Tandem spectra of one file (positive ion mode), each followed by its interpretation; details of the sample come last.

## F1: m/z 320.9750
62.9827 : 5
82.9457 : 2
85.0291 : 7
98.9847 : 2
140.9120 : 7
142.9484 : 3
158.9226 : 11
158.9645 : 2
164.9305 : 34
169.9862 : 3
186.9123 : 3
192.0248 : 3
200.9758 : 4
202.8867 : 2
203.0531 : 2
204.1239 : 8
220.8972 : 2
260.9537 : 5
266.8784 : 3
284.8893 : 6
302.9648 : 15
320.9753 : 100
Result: Likely inorganic or metal-containing ion. RT = 0.4 min

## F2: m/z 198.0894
60.0817 : 25 "C3H10N+ loss of C3H7O4P"
62.0609 : 15 "C2H8NO+ loss of C4H9O3P"
67.0550 : 3
68.0503 : 6 "C4H6N+ loss of C2H11O4P"
70.0660 : 3
70.9019 : 4
72.0817 : 16 "C4H10N+ loss of C2H7O4P"
86.0611 : 3
86.0970 : 11 "C5H12N+ loss of CH5O4P"
95.0611 : 84
100.0765 : 3
100.1128 : 100 "C6H14N+ loss of H3PO4"
137.0463 : 19
138.0226 : 5
138.0533 : 7
139.0160 : 13 "C3H8O4P+ loss of C3H9N"
152.0379 : 7
152.0707 : 4
153.0647 : 7
154.1343 : 32
181.0589 : 6
198.0889 : 38 "C6H17NO4P+ (precursor)"
Result: Best ion formula, uncertain: C6H17NO4P+. This scan alone may not settle the call. RT = 0.4 min.
Structure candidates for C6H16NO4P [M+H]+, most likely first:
2-[hydroxy(methoxy)phosphoryl]oxyethyl-trimethylazanium, COP(=O)([O-])OCC[N+](C)(C)C, p=0.14
none of these, p=0.86

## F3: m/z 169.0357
67.0551 : 6
70.0409 : 6
70.0659 : 4
71.0500 : 3
79.0550 : 3
81.0707 : 10
95.0863 : 7
98.0357 : 7 "C3H4N3O+ loss of C2HNO2"
98.9849 : 4
105.0706 : 3
109.0654 : 3
109.1017 : 4
113.9643 : 3
122.9846 : 4
123.0811 : 6
125.0717 : 4
126.0303 : 16 "C4H4N3O2+ loss of HNCO"
141.0412 : 34 "C4H5N4O2+ loss of CO"
150.9795 : 9
151.0487 : 6
152.0096 : 10
169.0362 : 100 "C5H5N4O3+ (precursor)"
Result: [M+H]+ of C5H4N4O3; best candidate, uncertain: Uric acid, O=c1[nH]c(=O)c2[nH]c(O)nc2[nH]1. Likely class: Imidazopyrimidines. RT = 0.5 min.
Structure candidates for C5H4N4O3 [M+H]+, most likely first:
Uric acid, O=c1[nH]c(=O)c2[nH]c(O)nc2[nH]1, p=0.58
2,4-dihydro-1H-pyrazolo[4,3-d]pyrimidine-3,5,7-trione, O=c1[nH]c(=O)c2[nH][nH]c(=O)c2[nH]1, p=0.05
none of these, p=0.37

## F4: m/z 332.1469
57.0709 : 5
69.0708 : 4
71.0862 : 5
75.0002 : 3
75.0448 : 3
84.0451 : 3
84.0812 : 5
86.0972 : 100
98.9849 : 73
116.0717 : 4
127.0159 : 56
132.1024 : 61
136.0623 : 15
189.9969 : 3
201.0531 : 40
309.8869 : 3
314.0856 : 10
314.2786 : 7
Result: Fragments with one fitting formula: 86.0972 C5H12N+. Often a marker: 86.0972 (leucine or isoleucine immonium); isomers are possible. Ranked ion formulas (unconfirmed): C11H27NO8P+ (score 0.17, explains 81%); C16H23NNaO5+ (score 0.14, explains 78%). RT = 0.5 min

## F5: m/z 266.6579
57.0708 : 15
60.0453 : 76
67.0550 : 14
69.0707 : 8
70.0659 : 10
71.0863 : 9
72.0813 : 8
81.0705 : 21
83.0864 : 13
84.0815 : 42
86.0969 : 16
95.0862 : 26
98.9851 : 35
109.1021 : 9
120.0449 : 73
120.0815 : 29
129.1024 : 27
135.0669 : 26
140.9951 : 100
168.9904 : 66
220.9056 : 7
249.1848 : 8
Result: Fragments with one fitting formula: 60.0453 C2H6NO+, 57.0708 C4H9+. RT = 0.6 min

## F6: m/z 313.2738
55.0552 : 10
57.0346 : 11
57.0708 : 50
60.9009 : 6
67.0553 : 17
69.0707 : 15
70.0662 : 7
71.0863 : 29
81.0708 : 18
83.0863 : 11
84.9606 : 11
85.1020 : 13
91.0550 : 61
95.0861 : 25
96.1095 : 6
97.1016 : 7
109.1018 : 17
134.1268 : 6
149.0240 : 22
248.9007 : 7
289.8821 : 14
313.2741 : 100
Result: Fragments with one fitting formula: 109.1018 C8H13+, 97.1016 C7H13+, 95.0861 C7H11+, 91.0550 C7H7+, 85.1020 C6H13+, 83.0863 C6H11+, 81.0708 C6H9+, 71.0863 C5H11+, 70.0662 C4H8N+, 69.0707 C5H9+, 67.0553 C5H7+, 57.0708 C4H9+, 55.0552 C4H7+. Often a marker: 91.0550 (benzyl or tropylium); isomers are possible. RT = 0.9 min

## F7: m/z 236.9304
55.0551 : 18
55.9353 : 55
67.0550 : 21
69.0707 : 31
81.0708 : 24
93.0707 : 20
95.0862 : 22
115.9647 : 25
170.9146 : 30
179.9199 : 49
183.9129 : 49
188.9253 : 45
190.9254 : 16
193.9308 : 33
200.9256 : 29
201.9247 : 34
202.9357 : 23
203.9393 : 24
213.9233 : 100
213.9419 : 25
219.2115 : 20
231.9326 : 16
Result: Likely inorganic or metal-containing ion. RT = 1.3 min

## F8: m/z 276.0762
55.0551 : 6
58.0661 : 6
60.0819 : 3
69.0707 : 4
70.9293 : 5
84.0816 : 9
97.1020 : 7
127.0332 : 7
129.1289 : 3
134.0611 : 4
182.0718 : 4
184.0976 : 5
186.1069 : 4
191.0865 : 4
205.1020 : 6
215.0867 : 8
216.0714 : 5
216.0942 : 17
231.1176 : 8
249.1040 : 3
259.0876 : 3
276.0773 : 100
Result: Ion formula C13H16ClNNaO2+; adduct and structure open. Another ion of the same compound would help confirm this. RT = 2.6 min

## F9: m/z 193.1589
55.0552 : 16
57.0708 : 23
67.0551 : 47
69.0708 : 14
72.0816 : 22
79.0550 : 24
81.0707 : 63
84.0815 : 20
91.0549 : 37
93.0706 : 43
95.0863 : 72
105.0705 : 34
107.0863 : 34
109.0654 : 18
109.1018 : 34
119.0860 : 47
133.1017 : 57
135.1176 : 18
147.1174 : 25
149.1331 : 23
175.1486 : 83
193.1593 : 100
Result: Precursor loses H2O to 175.1486, C2H6O to 147.1174. Fragments with one fitting formula: 149.1331 C11H17+, 147.1174 C11H15+, 135.1176 C10H15+, 133.1017 C10H13+, 119.0860 C9H11+, 109.1018 C8H13+, 109.0654 C7H9O+, 107.0863 C8H11+, 105.0705 C8H9+, 95.0863 C7H11+, 93.0706 C7H9+, 91.0549 C7H7+, 81.0707 C6H9+, 79.0550 C6H7+, 69.0708 C5H9+, 67.0551 C5H7+, 57.0708 C4H9+, 55.0552 C4H7+. Often a marker: 91.0549 (benzyl or tropylium); isomers are possible. RT = 2.7 min

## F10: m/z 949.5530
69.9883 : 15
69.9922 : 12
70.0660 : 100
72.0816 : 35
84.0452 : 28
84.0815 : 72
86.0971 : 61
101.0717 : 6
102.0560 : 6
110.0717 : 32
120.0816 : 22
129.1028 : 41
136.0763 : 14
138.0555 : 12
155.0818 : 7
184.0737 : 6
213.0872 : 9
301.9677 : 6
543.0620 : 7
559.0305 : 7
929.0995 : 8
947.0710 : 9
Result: Fragments with one fitting formula: 138.0555 C7H8NO2+, 136.0763 C8H10NO+, 129.1028 C6H13N2O+, 120.0816 C8H10N+, 110.0717 C5H8N3+, 102.0560 C4H8NO2+, 101.0717 C4H9N2O+, 86.0971 C5H12N+, 84.0815 C5H10N+, 84.0452 C4H6NO+, 72.0816 C4H10N+, 70.0660 C4H8N+. Often a marker: 120.0816 (phenylalanine immonium), 110.0717 (histidine immonium), 84.0815 (lysine or pipecolate immonium); isomers are possible. RT = 2.7 min

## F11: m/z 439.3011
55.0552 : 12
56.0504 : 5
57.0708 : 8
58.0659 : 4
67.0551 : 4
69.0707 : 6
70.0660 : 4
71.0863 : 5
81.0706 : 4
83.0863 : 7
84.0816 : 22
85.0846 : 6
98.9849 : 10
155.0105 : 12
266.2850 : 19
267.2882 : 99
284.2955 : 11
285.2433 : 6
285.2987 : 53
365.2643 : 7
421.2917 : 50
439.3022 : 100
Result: Ion formula C21H45NO6P+; adduct and structure open. What was isolated is the M+1 isotope of that ion. RT = 3.0 min

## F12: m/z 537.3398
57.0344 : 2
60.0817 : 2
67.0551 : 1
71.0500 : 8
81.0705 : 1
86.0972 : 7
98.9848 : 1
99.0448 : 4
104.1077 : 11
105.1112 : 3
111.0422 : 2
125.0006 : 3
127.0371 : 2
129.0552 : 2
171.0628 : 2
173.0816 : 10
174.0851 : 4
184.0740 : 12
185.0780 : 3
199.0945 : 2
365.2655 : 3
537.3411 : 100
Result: Fragments with one fitting formula: 129.0552 C6H9O3+, 104.1077 C5H14NO+, 99.0448 C5H7O2+, 86.0972 C5H12N+, 81.0705 C6H9+, 71.0500 C4H7O+, 67.0551 C5H7+, 60.0817 C3H10N+, 57.0344 C3H5O+. Often a marker: 104.1077 (choline); isomers are possible. RT = 3.0 min

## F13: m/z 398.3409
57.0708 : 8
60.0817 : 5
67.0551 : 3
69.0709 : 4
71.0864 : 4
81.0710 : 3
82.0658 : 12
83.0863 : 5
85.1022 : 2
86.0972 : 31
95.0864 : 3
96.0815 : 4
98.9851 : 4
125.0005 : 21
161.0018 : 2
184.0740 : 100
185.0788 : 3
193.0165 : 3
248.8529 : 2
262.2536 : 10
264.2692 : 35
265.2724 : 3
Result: Fragments with one fitting formula: 86.0972 C5H12N+, 82.0658 C5H8N+, 60.0817 C3H10N+, 57.0708 C4H9+. RT = 3.9 min

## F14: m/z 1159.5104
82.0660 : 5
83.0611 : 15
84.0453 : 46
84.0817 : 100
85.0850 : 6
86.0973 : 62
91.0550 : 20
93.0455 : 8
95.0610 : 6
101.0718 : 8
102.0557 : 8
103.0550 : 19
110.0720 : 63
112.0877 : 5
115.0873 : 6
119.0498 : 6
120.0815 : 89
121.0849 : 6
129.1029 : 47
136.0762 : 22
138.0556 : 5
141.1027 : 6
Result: Fragments with one fitting formula: 138.0556 C7H8NO2+, 129.1029 C6H13N2O+, 120.0815 C8H10N+, 115.0873 C5H11N2O+, 112.0877 C5H10N3+, 110.0720 C5H8N3+, 103.0550 C8H7+, 102.0557 C4H8NO2+, 101.0718 C4H9N2O+, 95.0610 C5H7N2+, 93.0455 C5H5N2+, 91.0550 C7H7+, 86.0973 C5H12N+, 84.0817 C5H10N+, 84.0453 C4H6NO+, 83.0611 C4H7N2+. Often a marker: 120.0815 (phenylalanine immonium), 110.0720 (histidine immonium), 91.0550 (benzyl or tropylium); isomers are possible. RT = 6.0 min

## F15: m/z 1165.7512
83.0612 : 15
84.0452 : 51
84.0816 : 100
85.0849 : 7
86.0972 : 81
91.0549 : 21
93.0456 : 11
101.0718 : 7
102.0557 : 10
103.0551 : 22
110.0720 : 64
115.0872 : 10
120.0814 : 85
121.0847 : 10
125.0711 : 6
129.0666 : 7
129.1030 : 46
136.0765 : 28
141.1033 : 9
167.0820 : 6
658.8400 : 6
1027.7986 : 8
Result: Fragments with one fitting formula: 141.1033 C7H13N2O+, 136.0765 C8H10NO+, 129.1030 C6H13N2O+, 129.0666 C5H9N2O2+, 120.0814 C8H10N+, 115.0872 C5H11N2O+, 110.0720 C5H8N3+, 103.0551 C8H7+, 102.0557 C4H8NO2+, 101.0718 C4H9N2O+, 93.0456 C5H5N2+, 91.0549 C7H7+, 86.0972 C5H12N+, 84.0816 C5H10N+, 84.0452 C4H6NO+, 83.0612 C4H7N2+. Often a marker: 136.0765 (tyrosine immonium), 120.0814 (phenylalanine immonium), 110.0720 (histidine immonium); isomers are possible. RT = 6.1 min

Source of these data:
Source: Mus musculus
MS platform: Q Exactive Plus
Preparation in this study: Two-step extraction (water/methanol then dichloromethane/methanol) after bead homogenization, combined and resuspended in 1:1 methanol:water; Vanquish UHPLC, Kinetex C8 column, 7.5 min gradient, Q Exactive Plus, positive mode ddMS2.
Latitude and longitude as deposited: 35.19 N, 97.44 W
Health: healthy
Extract: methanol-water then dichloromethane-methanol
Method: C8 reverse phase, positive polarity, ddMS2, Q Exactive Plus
Material: lung tissue
Treatment: uninfected control
Study: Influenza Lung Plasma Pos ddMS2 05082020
